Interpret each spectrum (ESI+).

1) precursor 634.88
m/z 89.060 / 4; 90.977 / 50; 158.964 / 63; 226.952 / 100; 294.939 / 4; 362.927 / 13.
Reads as inorganic or metal-containing ion. RT 0.7 min.

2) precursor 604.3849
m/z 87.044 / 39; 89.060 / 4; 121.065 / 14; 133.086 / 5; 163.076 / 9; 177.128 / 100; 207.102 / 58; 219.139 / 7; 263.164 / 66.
Unknown. RT 0.7 min.

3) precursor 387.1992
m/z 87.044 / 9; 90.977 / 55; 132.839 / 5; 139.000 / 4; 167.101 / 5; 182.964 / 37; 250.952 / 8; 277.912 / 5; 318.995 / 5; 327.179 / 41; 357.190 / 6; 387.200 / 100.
Unknown. RT 0.8 min.

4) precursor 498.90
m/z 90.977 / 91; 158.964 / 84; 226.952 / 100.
Reads as salt cluster ion (C7H3O10F6Na6+). RT 0.8 min.

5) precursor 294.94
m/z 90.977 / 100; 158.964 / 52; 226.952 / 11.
Reads as inorganic or metal-containing ion. RT 0.8 min.

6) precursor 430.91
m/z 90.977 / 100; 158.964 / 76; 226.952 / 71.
Reads as inorganic or metal-containing ion. RT 0.8 min.

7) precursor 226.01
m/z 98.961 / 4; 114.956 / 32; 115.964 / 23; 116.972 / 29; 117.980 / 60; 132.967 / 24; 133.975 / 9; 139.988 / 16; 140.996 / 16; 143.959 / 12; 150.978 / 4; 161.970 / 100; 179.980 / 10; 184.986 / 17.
Reads as inorganic or metal-containing ion. RT 0.8 min.

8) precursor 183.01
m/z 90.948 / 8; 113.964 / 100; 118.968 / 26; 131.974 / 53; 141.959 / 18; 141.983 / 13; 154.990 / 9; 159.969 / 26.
Reads as inorganic or metal-containing ion. RT 1.0 min.

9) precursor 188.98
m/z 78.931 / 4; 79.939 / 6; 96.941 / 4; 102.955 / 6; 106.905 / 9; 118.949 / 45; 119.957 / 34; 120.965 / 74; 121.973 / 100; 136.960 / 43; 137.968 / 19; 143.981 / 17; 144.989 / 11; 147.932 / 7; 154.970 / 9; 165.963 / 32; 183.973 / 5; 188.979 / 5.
Reads as inorganic or metal-containing ion. RT 1.0 min.

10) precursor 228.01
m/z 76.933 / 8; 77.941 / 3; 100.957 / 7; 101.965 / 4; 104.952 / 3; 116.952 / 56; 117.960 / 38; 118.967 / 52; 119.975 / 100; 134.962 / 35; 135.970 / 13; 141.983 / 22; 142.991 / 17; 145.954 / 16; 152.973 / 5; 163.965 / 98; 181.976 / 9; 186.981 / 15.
Reads as inorganic or metal-containing ion. RT 1.0 min.

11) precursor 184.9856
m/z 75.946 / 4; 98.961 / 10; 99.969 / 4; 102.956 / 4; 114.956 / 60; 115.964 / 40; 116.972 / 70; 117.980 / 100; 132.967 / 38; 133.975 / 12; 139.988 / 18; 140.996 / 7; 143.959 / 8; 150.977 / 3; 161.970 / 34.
Reads as inorganic or metal-containing ion. RT 1.0 min.

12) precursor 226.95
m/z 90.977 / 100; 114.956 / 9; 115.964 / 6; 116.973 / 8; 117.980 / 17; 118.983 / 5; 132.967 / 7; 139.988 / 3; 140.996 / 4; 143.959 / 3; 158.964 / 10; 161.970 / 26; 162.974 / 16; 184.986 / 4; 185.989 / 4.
Reads as inorganic or metal-containing ion. RT 1.0 min.

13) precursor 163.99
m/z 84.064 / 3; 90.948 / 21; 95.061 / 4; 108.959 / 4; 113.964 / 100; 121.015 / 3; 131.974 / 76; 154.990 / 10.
Reads as inorganic or metal-containing ion. RT 1.0 min.

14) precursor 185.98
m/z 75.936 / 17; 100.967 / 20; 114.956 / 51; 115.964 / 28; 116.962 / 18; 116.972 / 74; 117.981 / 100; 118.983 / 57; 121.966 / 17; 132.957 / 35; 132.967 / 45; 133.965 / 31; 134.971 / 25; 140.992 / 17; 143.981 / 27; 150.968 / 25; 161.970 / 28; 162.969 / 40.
Reads as inorganic or metal-containing ion. RT 1.0 min.

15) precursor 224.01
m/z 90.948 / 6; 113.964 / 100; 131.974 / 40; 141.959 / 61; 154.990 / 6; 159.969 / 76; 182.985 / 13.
Reads as inorganic or metal-containing ion. RT 1.0 min.

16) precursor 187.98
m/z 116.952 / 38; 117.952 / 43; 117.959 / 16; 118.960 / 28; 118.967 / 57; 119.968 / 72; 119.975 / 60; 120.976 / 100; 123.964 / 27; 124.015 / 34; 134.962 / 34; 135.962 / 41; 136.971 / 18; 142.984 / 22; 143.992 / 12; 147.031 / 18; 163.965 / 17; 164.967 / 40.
Reads as inorganic or metal-containing ion. RT 1.0 min.

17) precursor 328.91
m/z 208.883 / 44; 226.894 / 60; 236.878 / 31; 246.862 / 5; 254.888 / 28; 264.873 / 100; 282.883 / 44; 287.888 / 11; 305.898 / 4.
Reads as inorganic or metal-containing ion. RT 1.0 min.

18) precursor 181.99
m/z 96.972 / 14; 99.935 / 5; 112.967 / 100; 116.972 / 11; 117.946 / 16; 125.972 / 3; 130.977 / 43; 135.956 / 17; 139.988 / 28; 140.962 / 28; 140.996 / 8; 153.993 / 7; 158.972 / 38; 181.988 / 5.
Reads as inorganic or metal-containing ion. RT 1.0 min.

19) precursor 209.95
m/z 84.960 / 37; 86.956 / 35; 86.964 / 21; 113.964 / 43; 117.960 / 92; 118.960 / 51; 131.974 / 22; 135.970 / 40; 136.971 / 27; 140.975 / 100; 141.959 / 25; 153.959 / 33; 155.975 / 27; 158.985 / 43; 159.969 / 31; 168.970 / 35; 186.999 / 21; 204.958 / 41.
Reads as inorganic or metal-containing ion. RT 1.0 min.

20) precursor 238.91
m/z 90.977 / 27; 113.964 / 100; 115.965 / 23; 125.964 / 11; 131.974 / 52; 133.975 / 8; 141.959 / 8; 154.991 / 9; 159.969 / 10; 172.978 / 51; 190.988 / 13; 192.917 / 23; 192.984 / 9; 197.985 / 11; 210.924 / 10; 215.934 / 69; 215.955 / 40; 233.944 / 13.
Reads as inorganic or metal-containing ion. RT 1.1 min.

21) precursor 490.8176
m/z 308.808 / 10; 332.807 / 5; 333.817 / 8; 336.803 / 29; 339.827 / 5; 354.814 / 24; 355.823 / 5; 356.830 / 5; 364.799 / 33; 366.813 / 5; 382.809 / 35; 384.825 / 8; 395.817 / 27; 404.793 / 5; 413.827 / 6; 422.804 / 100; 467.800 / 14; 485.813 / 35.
Reads as inorganic or metal-containing ion. RT 1.1 min.

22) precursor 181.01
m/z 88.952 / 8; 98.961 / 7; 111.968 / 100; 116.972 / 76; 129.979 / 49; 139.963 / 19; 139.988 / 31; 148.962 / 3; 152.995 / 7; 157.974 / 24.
Reads as inorganic or metal-containing ion. RT 1.1 min.

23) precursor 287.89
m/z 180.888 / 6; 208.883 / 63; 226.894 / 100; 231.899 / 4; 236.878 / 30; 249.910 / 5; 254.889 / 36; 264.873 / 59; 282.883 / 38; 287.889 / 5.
Reads as inorganic or metal-containing ion. RT 1.1 min.

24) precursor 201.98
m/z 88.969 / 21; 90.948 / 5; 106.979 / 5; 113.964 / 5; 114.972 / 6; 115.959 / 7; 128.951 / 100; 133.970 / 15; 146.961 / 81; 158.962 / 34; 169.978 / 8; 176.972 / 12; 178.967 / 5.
Reads as inorganic or metal-containing ion. RT 1.1 min.

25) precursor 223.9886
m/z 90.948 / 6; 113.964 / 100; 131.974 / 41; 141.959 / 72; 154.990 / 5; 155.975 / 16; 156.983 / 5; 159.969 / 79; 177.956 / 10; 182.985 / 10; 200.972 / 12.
Reads as inorganic or metal-containing ion. RT 1.1 min.

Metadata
Mass spectrometer: Q-Exactive
Run details: run type: blank
Data set: Pseudonitzschia Metabolomes
Accession: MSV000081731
